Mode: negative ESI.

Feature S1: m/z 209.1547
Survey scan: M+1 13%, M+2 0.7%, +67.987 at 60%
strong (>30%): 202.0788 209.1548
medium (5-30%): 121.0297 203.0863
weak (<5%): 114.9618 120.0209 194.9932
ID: The ion is C13H21O2-. Possibly formed in the source. It comes off at 768 s. Energy setting: 33.

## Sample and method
Instrument: Thermo Orbitrap Exploris 120
Study design: Tests whether loss of TIGAR in intestinal epithelium changes glycolysis and pentose phosphate pathway metabolites in mouse colon. Colon tissue from floxed control and epithelium-specific TIGAR knockout mice was compared with and without DSS-induced colitis, 3 mice per group.
Run type: pooled QC
Sample metadata: chromatography: HILIC; ACQUITY UPLC BEH Amide (150 x 2.1 mm, 1.7 μm); material: Colon
Title: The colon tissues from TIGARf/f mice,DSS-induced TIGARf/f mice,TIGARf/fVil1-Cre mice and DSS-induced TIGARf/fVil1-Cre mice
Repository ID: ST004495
